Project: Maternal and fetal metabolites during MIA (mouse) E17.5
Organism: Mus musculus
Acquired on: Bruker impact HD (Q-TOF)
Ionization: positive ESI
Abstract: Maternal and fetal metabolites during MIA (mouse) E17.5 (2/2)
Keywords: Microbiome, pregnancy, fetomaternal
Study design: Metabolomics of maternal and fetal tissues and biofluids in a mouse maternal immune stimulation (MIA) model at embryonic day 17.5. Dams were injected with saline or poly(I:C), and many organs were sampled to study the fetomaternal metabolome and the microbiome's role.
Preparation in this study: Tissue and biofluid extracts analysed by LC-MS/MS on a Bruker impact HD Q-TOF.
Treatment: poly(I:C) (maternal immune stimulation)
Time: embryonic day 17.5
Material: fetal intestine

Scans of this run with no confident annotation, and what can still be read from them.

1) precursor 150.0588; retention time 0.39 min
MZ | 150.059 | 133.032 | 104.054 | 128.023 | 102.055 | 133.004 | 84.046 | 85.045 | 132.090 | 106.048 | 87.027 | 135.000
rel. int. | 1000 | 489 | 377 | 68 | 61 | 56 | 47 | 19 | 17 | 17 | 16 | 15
ann | C5H12NO2S+ (precursor) | C5H9O2S+ loss of NH3 | C4H10NS+ loss of CH2O2 | - | C4H8NO2+ loss of CH4S | - | - | - | - | - | - | -
-> [M+H]+ of C5H11NO2S, probably Methionine, CSCCC(N)C(=O)O. (p = 0.89).
Chance of each structure for C5H11NO2S [M+H]+: Methionine, CSCCC(N)C(=O)O, p=0.89 | something else, p=0.11

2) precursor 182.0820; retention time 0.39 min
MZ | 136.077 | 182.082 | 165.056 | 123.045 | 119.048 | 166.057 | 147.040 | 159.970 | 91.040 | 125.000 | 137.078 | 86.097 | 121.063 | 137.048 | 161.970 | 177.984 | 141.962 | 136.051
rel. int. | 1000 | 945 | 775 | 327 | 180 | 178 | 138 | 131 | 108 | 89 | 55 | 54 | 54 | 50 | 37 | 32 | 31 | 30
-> Ion formula C9H12NO3+; adduct and structure open. This scan alone may not settle the call.

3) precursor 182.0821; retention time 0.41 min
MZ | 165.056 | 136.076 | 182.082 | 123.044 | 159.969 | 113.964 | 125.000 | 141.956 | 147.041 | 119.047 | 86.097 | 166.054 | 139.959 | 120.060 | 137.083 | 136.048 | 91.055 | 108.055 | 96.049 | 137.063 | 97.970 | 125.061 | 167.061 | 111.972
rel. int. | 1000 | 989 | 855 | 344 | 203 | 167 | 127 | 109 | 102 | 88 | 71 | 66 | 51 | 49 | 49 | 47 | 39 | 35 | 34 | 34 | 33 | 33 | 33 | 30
ann | C9H9O3+ loss of NH3 | C8H10NO+ tyrosine immonium | C9H12NO3+ (precursor) | C7H7O2+ loss of C2H5NO | - | - | - | - | - | - | - | - | - | - | - | - | - | - | - | - | - | - | - | -
-> Tyrosine, NC(Cc1ccc(O)cc1)C(=O)O; C9H11NO3, [M+H]+. No standard was run. This scan alone may not settle the call. (p = 0.90).
Chance of each structure for C9H11NO3 [M+H]+: Tyrosine, NC(Cc1ccc(O)cc1)C(=O)O, p=0.90 | something else, p=0.10

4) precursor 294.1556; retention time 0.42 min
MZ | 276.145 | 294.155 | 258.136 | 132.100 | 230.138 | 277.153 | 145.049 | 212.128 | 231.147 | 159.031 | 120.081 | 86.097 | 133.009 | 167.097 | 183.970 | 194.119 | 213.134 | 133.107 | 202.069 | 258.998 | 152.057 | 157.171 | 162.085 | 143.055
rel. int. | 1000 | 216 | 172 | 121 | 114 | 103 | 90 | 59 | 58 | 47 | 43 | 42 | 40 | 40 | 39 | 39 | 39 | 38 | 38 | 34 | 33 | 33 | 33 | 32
ann | C12H22NO6+ loss of H2O | C12H24NO7+ (precursor) | - | - | C11H20NO4+ loss of CH2O2 + H2O | - | C6H9O4+ | C11H18NO3+ loss of CH6O4 | - | - | C8H10N+ | C5H12N+ | - | - | - | - | - | - | - | - | - | - | - | -
-> Likely formula C12H23NO7 ([M+H]+, ion C12H24NO7+). (p = 0.84)

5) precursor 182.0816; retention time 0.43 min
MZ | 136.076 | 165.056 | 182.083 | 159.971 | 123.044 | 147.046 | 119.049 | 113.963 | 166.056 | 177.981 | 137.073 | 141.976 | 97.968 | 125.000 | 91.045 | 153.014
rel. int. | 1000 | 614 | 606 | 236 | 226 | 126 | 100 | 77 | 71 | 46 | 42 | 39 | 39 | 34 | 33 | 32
ann | C8H10NO+ tyrosine immonium | C9H9O3+ loss of NH3 | C9H12NO3+ (precursor) | - | C7H7O2+ loss of C2H5NO | - | C8H7O+ loss of CH5NO2 | - | - | - | - | - | - | - | - | -
-> Tyrosine, NC(Cc1ccc(O)cc1)C(=O)O; C9H11NO3, [M+H]+. No standard was run. This scan alone may not settle the call. (p = 0.91).
Chance of each structure for C9H11NO3 [M+H]+: Tyrosine, NC(Cc1ccc(O)cc1)C(=O)O, p=0.91 | something else, p=0.09

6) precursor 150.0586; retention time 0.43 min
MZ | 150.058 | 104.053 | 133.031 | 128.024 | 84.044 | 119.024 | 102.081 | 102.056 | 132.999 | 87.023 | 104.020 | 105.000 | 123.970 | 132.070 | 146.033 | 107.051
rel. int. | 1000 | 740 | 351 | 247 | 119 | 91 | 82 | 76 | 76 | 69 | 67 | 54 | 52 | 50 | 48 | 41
ann | C5H12NO2S+ (precursor) | C4H10NS+ loss of CH2O2 | - | - | C4H6NO+ loss of CH6OS | - | - | C4H8NO2+ loss of CH4S | - | - | - | C3H5O2S+ loss of C2H7N | - | - | - | -
-> [M+H]+ of C5H11NO2S, probably Methionine, CSCCC(N)C(=O)O. This scan alone may not settle the call. (p = 0.84).
Chance of each structure for C5H11NO2S [M+H]+: Methionine, CSCCC(N)C(=O)O, p=0.84 | something else, p=0.16

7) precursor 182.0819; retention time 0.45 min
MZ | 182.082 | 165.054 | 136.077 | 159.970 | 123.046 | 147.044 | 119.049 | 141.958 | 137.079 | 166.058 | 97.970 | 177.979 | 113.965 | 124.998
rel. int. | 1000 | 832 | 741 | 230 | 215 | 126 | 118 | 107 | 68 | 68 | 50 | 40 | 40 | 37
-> Ion formula C9H12NO3+; adduct and structure open. This scan alone may not settle the call.

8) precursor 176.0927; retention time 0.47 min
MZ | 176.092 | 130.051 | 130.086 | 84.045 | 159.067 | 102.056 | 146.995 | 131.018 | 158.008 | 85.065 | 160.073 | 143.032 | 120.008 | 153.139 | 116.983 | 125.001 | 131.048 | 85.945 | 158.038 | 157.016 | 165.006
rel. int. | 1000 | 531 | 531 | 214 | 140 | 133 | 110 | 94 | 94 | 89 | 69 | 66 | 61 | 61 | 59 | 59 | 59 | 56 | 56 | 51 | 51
ann | C7H14NO4+ (precursor) | C5H8NO3+ loss of C2H6O | C6H12NO2+ loss of CH2O2 | C4H6NO+ loss of C3H8O3 | - | C4H8NO2+ loss of C3H6O2 | - | - | - | C5H9O+ loss of C2H5NO3 | - | - | - | - | - | - | - | - | - | - | -
-> Tentatively Poly(gamma-ethyl L-glutamate), CCOC(=O)CCC(N)C(=O)O (C7H13NO4, [M+H]+). (p = 0.59).
Chance of each structure for C7H13NO4 [M+H]+: Poly(gamma-ethyl L-glutamate), CCOC(=O)CCC(N)C(=O)O, p=0.59 | something else, p=0.41

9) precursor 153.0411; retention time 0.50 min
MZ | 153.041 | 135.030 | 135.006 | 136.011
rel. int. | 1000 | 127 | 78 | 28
ann | C5H5N4O2+ (precursor) | C5H3N4O+ loss of H2O | - | -
-> Tentatively Oxypurinol, O=c1nc2[nH][nH]cc-2c(=O)[nH]1 or a related isomer (C5H4N4O2, [M+H]+). (p = 0.52).
Chance of each structure for C5H4N4O2 [M+H]+: Oxypurinol, O=c1nc2[nH][nH]cc-2c(=O)[nH]1, p=0.41 | 6-hydroxy-[1,3]oxazolo[5,4-d]pyrimidin-7-imine, N=c1c2ncoc2ncn1O, p=0.03 | something else, p=0.56

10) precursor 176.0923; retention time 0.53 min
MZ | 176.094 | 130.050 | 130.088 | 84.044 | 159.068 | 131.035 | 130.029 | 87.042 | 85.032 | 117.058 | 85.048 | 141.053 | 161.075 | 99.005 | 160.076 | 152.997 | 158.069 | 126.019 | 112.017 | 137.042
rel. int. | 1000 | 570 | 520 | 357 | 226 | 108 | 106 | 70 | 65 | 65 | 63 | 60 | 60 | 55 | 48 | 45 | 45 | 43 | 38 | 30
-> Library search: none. Formula: undetermined. Mass differences fit C2H7N to 131.035, C2H6O to 130.050. Small ions: 130.050 C5H8NO3+, 84.044 C4H6NO+. Possible markers: 84.044 (glutamate or glutamine fragment).

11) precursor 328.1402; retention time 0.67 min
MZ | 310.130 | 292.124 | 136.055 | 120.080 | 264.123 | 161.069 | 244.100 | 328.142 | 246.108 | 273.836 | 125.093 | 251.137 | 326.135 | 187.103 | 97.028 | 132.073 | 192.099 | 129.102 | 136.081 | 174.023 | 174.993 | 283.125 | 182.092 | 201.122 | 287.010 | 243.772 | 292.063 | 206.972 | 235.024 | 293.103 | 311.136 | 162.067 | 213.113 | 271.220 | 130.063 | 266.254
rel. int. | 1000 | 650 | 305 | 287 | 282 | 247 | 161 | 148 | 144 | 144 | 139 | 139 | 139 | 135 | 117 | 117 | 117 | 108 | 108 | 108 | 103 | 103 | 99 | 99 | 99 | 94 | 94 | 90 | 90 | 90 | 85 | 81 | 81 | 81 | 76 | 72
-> Likely formula C15H21NO7 ([M+H]+, ion C15H22NO7+).

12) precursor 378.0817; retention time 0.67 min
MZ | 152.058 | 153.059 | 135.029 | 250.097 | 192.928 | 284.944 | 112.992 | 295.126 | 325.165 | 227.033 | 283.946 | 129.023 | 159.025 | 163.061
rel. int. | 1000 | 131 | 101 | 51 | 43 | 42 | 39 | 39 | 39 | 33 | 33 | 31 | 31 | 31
ann | - | - | C4H7O5+ | C8H17N3O4P+ | - | - | - | - | - | - | - | - | - | -
-> Likely formula C11H16N5O8P ([M+H]+, ion C11H17N5O8P+). This scan alone may not settle the call. (p = 0.79).
Chance of each structure for C11H16N5O8P [M+H]+: CC1(O)C(O)C(COP(=O)(O)O)OC1n1cnc2c(=O)[nH]c(N)nc21, p=0.17 | COP(=O)(O)OC1C(O)C(CO)OC1n1cnc2c(=O)[nH]c(N)nc21, p=0.03 | COC1C(COP(=O)(O)O)OC(n2cnc3c(=O)[nH]c(N)nc32)C1O, p=0.03 | Nc1nc2c(ncn2C2OC(CO)C(OCP(=O)(O)O)C2O)c(=O)[nH]1, p=0.03 | something else, p=0.74

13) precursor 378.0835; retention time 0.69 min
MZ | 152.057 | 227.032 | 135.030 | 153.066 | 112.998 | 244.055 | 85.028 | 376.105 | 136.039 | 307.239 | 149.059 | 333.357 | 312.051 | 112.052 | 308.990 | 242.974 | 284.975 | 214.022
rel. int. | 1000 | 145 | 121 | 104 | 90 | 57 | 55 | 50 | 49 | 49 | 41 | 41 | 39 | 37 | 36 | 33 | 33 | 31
ann | - | - | - | C7H9N2O2+ | C3HN2O3+ | - | - | - | - | - | - | - | - | - | - | - | - | -
-> Likely formula C11H16N5O8P ([M+H]+, ion C11H17N5O8P+). This scan alone may not settle the call. (p = 0.79).
Chance of each structure for C11H16N5O8P [M+H]+: CC1(O)C(O)C(COP(=O)(O)O)OC1n1cnc2c(=O)[nH]c(N)nc21, p=0.17 | COP(=O)(O)OC1C(O)C(CO)OC1n1cnc2c(=O)[nH]c(N)nc21, p=0.03 | COC1C(COP(=O)(O)O)OC(n2cnc3c(=O)[nH]c(N)nc32)C1O, p=0.03 | Nc1nc2c(ncn2C2OC(CO)C(OCP(=O)(O)O)C2O)c(=O)[nH]1, p=0.03 | something else, p=0.74

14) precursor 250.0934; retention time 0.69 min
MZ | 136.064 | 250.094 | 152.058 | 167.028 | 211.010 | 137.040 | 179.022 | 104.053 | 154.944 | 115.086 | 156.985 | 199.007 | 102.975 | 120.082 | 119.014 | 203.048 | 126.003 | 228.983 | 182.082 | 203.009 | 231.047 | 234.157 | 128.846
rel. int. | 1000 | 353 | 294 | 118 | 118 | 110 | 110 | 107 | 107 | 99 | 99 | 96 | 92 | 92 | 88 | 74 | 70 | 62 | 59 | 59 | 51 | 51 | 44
ann | C7H8N2O+• | C10H12N5O3+ (precursor) | C7H8N2O2+• | - | - | - | - | - | - | - | - | - | - | - | - | - | - | - | - | - | - | - | -
-> Ion formula probably C10H12N5O3+. Another ion of the same compound would help confirm this. (p = 0.67)

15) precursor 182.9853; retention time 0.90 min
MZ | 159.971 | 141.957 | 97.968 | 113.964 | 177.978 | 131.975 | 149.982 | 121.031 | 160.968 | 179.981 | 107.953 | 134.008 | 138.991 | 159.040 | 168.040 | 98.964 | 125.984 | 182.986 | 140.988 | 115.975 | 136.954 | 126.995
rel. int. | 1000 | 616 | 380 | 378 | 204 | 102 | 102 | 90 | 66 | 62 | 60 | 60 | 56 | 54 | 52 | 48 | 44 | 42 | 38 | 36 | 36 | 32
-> Reads as inorganic or metal-containing ion. (p = 0.80)
